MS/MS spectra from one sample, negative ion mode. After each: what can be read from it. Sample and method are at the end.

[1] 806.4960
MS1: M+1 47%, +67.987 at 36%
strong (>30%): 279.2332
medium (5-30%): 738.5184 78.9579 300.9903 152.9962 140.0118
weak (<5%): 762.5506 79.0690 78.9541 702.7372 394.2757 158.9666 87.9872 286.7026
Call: Ion formula C42H74NNaO10P-; adduct and structure open. Another ion of the same compound would help confirm this. Observed at 11.0 min. Collision energy 40.

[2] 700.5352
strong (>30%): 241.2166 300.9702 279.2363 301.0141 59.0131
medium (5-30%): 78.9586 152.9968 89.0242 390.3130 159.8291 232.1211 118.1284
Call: No confident formula. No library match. The spectrum may be mixed. Observed at 11.0 min. Collision energy 40.

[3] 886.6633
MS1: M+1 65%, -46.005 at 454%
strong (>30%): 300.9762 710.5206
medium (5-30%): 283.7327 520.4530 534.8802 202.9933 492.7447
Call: Ion formula probably C49H92NO12-. Another ion of the same compound would help confirm this. Much of the strong signal is not assigned to this ion. Observed at 11.0 min. Collision energy 40.

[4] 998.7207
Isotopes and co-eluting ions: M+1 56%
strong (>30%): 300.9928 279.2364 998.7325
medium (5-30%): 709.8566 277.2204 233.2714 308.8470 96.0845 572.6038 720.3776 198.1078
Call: Ion formula probably C59H101NO9P-. A better scan would help confirm this. Observed at 10.9 min. Collision energy 40.

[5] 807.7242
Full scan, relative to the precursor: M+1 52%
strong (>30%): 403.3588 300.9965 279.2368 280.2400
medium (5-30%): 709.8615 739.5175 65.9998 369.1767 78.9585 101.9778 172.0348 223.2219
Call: Ion formula probably C54H95O4-. Another ion of the same compound would help confirm this. Much of the strong signal is not assigned to this ion. Observed at 10.9 min. Collision energy 40.

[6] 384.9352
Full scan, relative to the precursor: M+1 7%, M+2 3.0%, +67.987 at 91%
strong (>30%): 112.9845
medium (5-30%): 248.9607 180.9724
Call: Reads as salt cluster ion (C6O6F9Na2-). Confidence 0.96. Observed at 11.0 min. Collision energy 40.

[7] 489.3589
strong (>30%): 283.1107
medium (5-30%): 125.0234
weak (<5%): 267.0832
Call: Ion formula probably C30H49O5-. Much of the strong signal is not assigned to this ion. The spectrum may be mixed. Observed at 11.0 min. Collision energy 40.

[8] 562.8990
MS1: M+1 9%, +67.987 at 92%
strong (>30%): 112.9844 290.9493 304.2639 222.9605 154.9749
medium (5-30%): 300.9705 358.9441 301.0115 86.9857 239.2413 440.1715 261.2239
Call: Reads as inorganic or metal-containing ion. Confidence 0.80. Observed at 11.0 min. Collision energy 40.

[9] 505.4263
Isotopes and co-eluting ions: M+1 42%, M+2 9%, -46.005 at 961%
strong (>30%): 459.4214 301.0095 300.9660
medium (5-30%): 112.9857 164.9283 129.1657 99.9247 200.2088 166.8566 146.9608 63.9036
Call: Ion formula C32H57O4-; adduct and structure open. Another ion of the same compound would help confirm this. Much of the strong signal is not assigned to this ion. Observed at 10.9 min. Collision energy 40.

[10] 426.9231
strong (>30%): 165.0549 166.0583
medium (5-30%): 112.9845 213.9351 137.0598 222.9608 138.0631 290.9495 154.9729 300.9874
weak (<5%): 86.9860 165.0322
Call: Reads as inorganic or metal-containing ion. Confidence 0.80. The spectrum may be mixed. Observed at 11.0 min. Collision energy 40.

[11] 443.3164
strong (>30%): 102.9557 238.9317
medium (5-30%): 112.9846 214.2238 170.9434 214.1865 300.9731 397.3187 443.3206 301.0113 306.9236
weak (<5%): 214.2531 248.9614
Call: Ion formula C28H43O4-; adduct and structure open. Another ion of the same compound would help confirm this. Much of the strong signal is not assigned to this ion. The spectrum may be mixed. Observed at 11.0 min. Collision energy 40.

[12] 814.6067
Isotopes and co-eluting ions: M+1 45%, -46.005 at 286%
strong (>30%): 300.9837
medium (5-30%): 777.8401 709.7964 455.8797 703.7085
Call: Ion formula probably C45H84NO11-. Another ion of the same compound would help confirm this. Observed at 11.0 min. Collision energy 40.

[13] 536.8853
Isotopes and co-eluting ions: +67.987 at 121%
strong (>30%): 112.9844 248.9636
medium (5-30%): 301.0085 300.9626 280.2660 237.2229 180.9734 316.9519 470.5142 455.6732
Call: Reads as inorganic or metal-containing ion. Confidence 0.80. Observed at 10.9 min. Collision energy 40.

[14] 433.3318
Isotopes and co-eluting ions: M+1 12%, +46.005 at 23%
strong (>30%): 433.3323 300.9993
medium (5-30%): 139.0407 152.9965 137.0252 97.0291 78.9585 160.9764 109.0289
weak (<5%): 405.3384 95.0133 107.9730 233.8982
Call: No confident formula. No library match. Observed at 11.0 min. Collision energy 40.

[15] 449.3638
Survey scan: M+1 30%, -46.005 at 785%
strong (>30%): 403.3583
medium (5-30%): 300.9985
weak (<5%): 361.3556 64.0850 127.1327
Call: Ion formula probably C28H49O4-. Another ion of the same compound would help confirm this. Observed at 11.0 min. Collision energy 40.

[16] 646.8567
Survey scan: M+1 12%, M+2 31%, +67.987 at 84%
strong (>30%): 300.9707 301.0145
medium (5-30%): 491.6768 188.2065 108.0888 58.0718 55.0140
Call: Reads as inorganic or metal-containing ion. A better scan would help confirm this. Confidence 0.78. Observed at 11.0 min. Collision energy 40.

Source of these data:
Organism or sample type: Triticum aestivum
Mass spectrometer: Thermo Q Exactive HF-X Orbitrap
Material: grain
Strain: Zhengmai 7698
Extract: 80% methanol
Method: negative polarity, C18
This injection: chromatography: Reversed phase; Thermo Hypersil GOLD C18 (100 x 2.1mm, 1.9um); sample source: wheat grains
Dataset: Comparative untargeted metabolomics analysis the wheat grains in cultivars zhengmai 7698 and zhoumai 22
